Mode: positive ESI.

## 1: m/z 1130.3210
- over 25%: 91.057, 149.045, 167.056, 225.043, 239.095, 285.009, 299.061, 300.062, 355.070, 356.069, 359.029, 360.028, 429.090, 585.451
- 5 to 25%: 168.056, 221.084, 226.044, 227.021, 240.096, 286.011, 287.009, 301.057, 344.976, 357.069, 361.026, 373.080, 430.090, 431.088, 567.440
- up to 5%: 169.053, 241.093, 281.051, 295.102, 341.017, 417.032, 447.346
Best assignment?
Likely siloxane background ion. Estimated probability 0.95. Retention 7.2 min.

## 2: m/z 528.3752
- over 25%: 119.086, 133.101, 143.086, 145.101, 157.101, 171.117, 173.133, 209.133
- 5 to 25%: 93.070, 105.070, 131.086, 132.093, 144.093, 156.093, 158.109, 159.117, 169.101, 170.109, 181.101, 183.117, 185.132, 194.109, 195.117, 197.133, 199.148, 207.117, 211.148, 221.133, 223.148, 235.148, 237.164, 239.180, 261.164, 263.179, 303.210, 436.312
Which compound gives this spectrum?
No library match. Candidate ion formulas, none certain: C25H54NO10+ (96% of fragment height). Top candidate: [M+NH4]+ of C25H50O10. If C25H54NO10+: fragment formulas: 263.179 C20H23+, 261.164 C20H21+, 239.180 C18H23+, 237.164 C18H21+, 235.148 C18H19+, 223.148 C17H19+, 221.133 C17H17+, 211.148 C16H19+, 209.133 C16H17+, 207.117 C16H15+, 199.148 C15H19+, 197.133 C15H17+, 195.117 C15H15+, 185.132 C14H17+, 183.117 C14H15+, 181.101 C14H13+, 173.133 C13H17+, 171.117 C13H15+, 169.101 C13H13+, 159.117 C12H15+, 157.101 C12H13+, 145.101 C11H13+, 143.086 C11H11+, 133.101 C10H13+, 131.086 C10H11+, 119.086 C9H11+, 105.070 C8H9+, 93.070 C7H9+. Retention 7.3 min.

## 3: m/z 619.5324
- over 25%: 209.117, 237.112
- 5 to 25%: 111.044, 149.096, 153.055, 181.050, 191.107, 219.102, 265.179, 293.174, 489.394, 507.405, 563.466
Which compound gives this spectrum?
Best ion formula, uncertain: C39H71O5+. This ion alone may not settle the call. Estimated probability 0.59. Retention 7.3 min.
Assigned peaks: 111.044 C6H7O2+; 149.096 C10H13O+; 153.055 C8H9O3+; 181.050 C9H9O4+; 191.107 C12H15O2+; 209.117 C12H17O3+; 219.102 C13H15O3+; 237.112 C13H17O4+; 265.179 C16H25O3+; 293.174 C17H25O4+; 489.394 C31H53O4+; 507.405 C31H55O5+; 563.466 C35H63O5+

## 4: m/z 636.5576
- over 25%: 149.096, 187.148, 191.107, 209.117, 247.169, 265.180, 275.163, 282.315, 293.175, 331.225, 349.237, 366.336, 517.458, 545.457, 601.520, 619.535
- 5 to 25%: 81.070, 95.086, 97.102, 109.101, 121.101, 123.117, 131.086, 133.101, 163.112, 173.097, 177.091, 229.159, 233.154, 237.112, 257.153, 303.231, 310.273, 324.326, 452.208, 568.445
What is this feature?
Best ion formula, uncertain: C39H74NO5+. Estimated probability 0.85. Retention 7.2 min.
Assigned peaks: 81.070 C6H9+; 95.086 C7H11+; 97.102 C7H13+; 109.101 C8H13+; 121.101 C9H13+; 123.117 C9H15+; 131.086 C10H11+; 133.101 C10H13+; 149.096 C10H13O+; 163.112 C11H15O+; 173.097 C12H13O+; 177.091 C11H13O2+; 187.148 C14H19+; 191.107 C12H15O2+; 209.117 C12H17O3+; 229.159 C16H21O+; 233.154 C15H21O2+; 237.112 C13H17O4+; 247.169 C16H23O2+; 257.153 C17H21O2+; 265.180 C16H25O3+; 275.163 C17H23O3+; 282.315 C19H40N+; 293.175 C17H25O4+; 303.231 C20H31O2+; 310.273 C19H36NO2+; 324.326 C21H42NO+; 349.237 C21H33O4+; 366.336 C23H44NO2+; 601.520 C39H69O4+

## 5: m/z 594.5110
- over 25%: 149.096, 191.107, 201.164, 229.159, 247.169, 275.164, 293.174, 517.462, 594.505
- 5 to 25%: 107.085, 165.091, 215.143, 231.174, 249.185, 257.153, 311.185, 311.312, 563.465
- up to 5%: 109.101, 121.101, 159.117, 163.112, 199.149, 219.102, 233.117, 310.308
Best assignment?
Likely formula C36H64O5 ([M+NH4]+, ion C36H68NO5+). Estimated probability 0.82. Retention 7.2 min.
Assigned peaks: 107.085 C8H11+; 109.101 C8H13+; 121.101 C9H13+; 149.096 C10H13O+; 159.117 C12H15+; 163.112 C11H15O+; 165.091 C10H13O2+; 191.107 C12H15O2+; 199.149 C15H19+; 201.164 C15H21+; 215.143 C15H19O+; 219.102 C13H15O3+; 229.159 C16H21O+; 231.174 C16H23O+; 233.117 C14H17O3+; 247.169 C16H23O2+; 249.185 C16H25O2+; 257.153 C17H21O2+; 275.164 C17H23O3+; 293.174 C17H25O4+; 311.185 C17H27O5+; 517.462 C34H61O3+; 563.465 C35H63O5+; 594.505 C36H68NO5+ (precursor)

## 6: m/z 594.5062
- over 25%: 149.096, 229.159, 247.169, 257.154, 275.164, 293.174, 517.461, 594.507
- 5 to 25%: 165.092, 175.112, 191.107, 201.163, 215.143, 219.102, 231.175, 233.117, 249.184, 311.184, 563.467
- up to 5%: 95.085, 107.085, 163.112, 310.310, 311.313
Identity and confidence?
Likely formula C36H64O5 ([M+NH4]+, ion C36H68NO5+). Estimated probability 0.82. Retention 7.2 min.
Assigned peaks: 95.085 C7H11+; 107.085 C8H11+; 149.096 C10H13O+; 163.112 C11H15O+; 165.092 C10H13O2+; 175.112 C12H15O+; 191.107 C12H15O2+; 201.163 C15H21+; 215.143 C15H19O+; 219.102 C13H15O3+; 229.159 C16H21O+; 231.175 C16H23O+; 233.117 C14H17O3+; 247.169 C16H23O2+; 257.154 C17H21O2+; 275.164 C17H23O3+; 293.174 C17H25O4+; 310.310 C20H40NO+; 311.184 C17H27O5+; 517.461 C34H61O3+; 563.467 C35H63O5+; 594.507 C36H68NO5+ (precursor)

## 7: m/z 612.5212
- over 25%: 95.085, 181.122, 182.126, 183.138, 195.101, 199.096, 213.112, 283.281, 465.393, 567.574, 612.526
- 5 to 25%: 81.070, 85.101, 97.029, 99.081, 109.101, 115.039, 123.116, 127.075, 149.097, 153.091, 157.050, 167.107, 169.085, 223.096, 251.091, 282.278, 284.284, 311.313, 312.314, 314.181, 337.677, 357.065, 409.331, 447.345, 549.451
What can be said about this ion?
Best ion formula, uncertain: C36H70NO6+. This ion alone may not settle the call. Estimated probability 0.51. Retention 7.3 min.
Assigned peaks: 81.070 C6H9+; 85.101 C6H13+; 95.085 C7H11+; 97.029 C5H5O2+; 99.081 C6H11O+; 109.101 C8H13+; 115.039 C5H7O3+; 123.116 C9H15+; 127.075 C7H11O2+; 149.097 C10H13O+; 153.091 C9H13O2+; 157.050 C7H9O4+; 167.107 C10H15O2+; 181.122 C11H17O2+; 183.138 C11H19O2+; 195.101 C11H15O3+; 199.096 C10H15O4+; 213.112 C11H17O4+; 223.096 C12H15O4+; 282.278 C18H36NO+; 409.331 C25H45O4+; 465.393 C29H53O4+; 549.451 C34H61O5+; 612.526 C36H70NO6+ (precursor)

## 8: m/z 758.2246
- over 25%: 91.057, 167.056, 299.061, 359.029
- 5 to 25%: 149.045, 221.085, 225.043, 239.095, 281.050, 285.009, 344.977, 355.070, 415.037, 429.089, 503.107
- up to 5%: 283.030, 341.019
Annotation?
Likely siloxane background ion. Estimated probability 0.95. Retention 7.2 min.

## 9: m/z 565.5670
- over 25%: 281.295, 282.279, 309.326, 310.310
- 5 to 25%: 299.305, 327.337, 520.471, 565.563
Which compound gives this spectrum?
[M+H]+ of C36H72N2O2; probably N-[2-(hexadecanoylamino)ethyl]octadecanamide, CCCCCCCCCCCCCCCCCC(=O)NCCNC(=O)CCCCCCCCCCCCCCC or a near isomer. Class: Fatty Acyls. Estimated probability 0.73. Retention 7.2 min.
Candidates for C36H72N2O2 [M+H]+, with the chance of each: 0.73 N-[2-(hexadecanoylamino)ethyl]octadecanamide, CCCCCCCCCCCCCCCCCC(=O)NCCNC(=O)CCCCCCCCCCCCCCC; 0.27 none of these
Assigned peaks: 281.295 C18H37N2+; 282.279 C18H36NO+; 299.305 C18H39N2O+; 309.326 C20H41N2+; 310.310 C20H40NO+; 327.337 C20H43N2O+; 565.563 C36H73N2O2+ (precursor)

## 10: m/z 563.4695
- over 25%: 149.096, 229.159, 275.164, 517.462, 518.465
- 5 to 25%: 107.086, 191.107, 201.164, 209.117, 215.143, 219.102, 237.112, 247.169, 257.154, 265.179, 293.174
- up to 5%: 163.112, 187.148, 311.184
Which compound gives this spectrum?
Likely formula C35H62O5 ([M+H]+, ion C35H63O5+). Estimated probability 0.85. Retention 7.2 min.
Assigned peaks: 107.086 C8H11+; 149.096 C10H13O+; 163.112 C11H15O+; 187.148 C14H19+; 191.107 C12H15O2+; 201.164 C15H21+; 209.117 C12H17O3+; 215.143 C15H19O+; 219.102 C13H15O3+; 229.159 C16H21O+; 237.112 C13H17O4+; 247.169 C16H23O2+; 257.154 C17H21O2+; 265.179 C16H25O3+; 275.164 C17H23O3+; 293.174 C17H25O4+; 311.184 C17H27O5+; 517.462 C34H61O3+

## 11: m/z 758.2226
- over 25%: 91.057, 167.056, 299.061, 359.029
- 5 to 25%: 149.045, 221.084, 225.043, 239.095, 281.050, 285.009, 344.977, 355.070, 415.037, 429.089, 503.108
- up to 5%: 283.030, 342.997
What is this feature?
Likely siloxane background ion. Estimated probability 0.95. Retention 7.2 min.

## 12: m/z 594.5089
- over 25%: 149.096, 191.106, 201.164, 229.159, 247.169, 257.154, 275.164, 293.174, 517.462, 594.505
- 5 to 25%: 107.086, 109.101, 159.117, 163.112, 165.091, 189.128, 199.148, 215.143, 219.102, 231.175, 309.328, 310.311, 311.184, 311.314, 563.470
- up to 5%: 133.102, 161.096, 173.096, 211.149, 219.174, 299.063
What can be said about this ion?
Likely formula C36H64O5 ([M+NH4]+, ion C36H68NO5+). Estimated probability 0.82. Retention 7.2 min.
Assigned peaks: 107.086 C8H11+; 109.101 C8H13+; 133.102 C10H13+; 149.096 C10H13O+; 159.117 C12H15+; 161.096 C11H13O+; 163.112 C11H15O+; 165.091 C10H13O2+; 173.096 C12H13O+; 189.128 C13H17O+; 191.106 C12H15O2+; 199.148 C15H19+; 201.164 C15H21+; 211.149 C16H19+; 215.143 C15H19O+; 219.102 C13H15O3+; 219.174 C15H23O+; 229.159 C16H21O+; 231.175 C16H23O+; 247.169 C16H23O2+; 257.154 C17H21O2+; 275.164 C17H23O3+; 293.174 C17H25O4+; 310.311 C20H40NO+; 311.184 C17H27O5+; 517.462 C34H61O3+; 563.470 C35H63O5+; 594.505 C36H68NO5+ (precursor)

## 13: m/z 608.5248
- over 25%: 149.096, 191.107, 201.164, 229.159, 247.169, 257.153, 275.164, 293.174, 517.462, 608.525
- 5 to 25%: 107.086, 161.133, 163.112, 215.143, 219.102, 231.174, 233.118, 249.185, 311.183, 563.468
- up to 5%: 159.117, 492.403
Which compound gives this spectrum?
Likely formula C37H66O5 ([M+NH4]+, ion C37H70NO5+). Estimated probability 0.82. Retention 7.2 min.
Assigned peaks: 107.086 C8H11+; 149.096 C10H13O+; 159.117 C12H15+; 161.133 C12H17+; 163.112 C11H15O+; 191.107 C12H15O2+; 201.164 C15H21+; 215.143 C15H19O+; 219.102 C13H15O3+; 229.159 C16H21O+; 231.174 C16H23O+; 233.118 C14H17O3+; 247.169 C16H23O2+; 249.185 C16H25O2+; 257.153 C17H21O2+; 275.164 C17H23O3+; 293.174 C17H25O4+; 492.403 C30H54NO4+; 517.462 C34H61O3+; 563.468 C35H63O5+; 608.525 C37H70NO5+ (precursor)

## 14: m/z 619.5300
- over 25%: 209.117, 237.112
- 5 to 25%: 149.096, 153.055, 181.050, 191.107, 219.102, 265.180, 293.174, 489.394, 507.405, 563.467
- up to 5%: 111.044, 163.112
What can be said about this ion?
Best ion formula, uncertain: C39H71O5+. This ion alone may not settle the call. Estimated probability 0.81. Retention 7.3 min.
Assigned peaks: 111.044 C6H7O2+; 149.096 C10H13O+; 153.055 C8H9O3+; 163.112 C11H15O+; 181.050 C9H9O4+; 191.107 C12H15O2+; 209.117 C12H17O3+; 219.102 C13H15O3+; 237.112 C13H17O4+; 265.180 C16H25O3+; 293.174 C17H25O4+; 489.394 C31H53O4+; 507.405 C31H55O5+; 563.467 C35H63O5+

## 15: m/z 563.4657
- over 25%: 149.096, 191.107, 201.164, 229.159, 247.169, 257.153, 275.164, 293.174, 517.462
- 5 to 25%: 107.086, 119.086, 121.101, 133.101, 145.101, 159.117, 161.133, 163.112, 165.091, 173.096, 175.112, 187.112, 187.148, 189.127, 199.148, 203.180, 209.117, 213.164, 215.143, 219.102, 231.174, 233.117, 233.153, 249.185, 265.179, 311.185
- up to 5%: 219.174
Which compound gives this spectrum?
Likely formula C35H62O5 ([M+H]+, ion C35H63O5+). Estimated probability 0.87. Retention 7.2 min.
Assigned peaks: 107.086 C8H11+; 119.086 C9H11+; 121.101 C9H13+; 133.101 C10H13+; 145.101 C11H13+; 149.096 C10H13O+; 159.117 C12H15+; 161.133 C12H17+; 163.112 C11H15O+; 165.091 C10H13O2+; 173.096 C12H13O+; 175.112 C12H15O+; 187.112 C13H15O+; 187.148 C14H19+; 189.127 C13H17O+; 191.107 C12H15O2+; 199.148 C15H19+; 201.164 C15H21+; 203.180 C15H23+; 209.117 C12H17O3+; 213.164 C16H21+; 215.143 C15H19O+; 219.102 C13H15O3+; 219.174 C15H23O+; 229.159 C16H21O+; 231.174 C16H23O+; 233.117 C14H17O3+; 233.153 C15H21O2+; 247.169 C16H23O2+; 249.185 C16H25O2+; 257.153 C17H21O2+; 265.179 C16H25O3+; 275.164 C17H23O3+; 293.174 C17H25O4+; 311.185 C17H27O5+; 517.462 C34H61O3+

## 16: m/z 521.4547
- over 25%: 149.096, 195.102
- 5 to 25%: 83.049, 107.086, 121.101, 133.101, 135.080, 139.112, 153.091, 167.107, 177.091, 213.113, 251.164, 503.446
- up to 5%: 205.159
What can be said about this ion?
Best ion formula, uncertain: C33H61O4+. Estimated probability 0.65. Retention 7.3 min.
Assigned peaks: 83.049 C5H7O+; 107.086 C8H11+; 121.101 C9H13+; 133.101 C10H13+; 135.080 C9H11O+; 139.112 C9H15O+; 149.096 C10H13O+; 153.091 C9H13O2+; 167.107 C10H15O2+; 177.091 C11H13O2+; 195.102 C11H15O3+; 205.159 C14H21O+; 213.113 C11H17O4+; 251.164 C15H23O3+; 503.446 C33H59O3+

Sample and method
Organism: Amycolatopsis
MS platform: Q-Exactive
Preparation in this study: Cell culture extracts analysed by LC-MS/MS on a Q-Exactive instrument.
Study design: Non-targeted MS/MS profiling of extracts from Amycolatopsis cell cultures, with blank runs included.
Run details: material: cell culture extract; method: Q-Exactive LC-MS/MS
Study: Amycolatopsis Extracts
Repository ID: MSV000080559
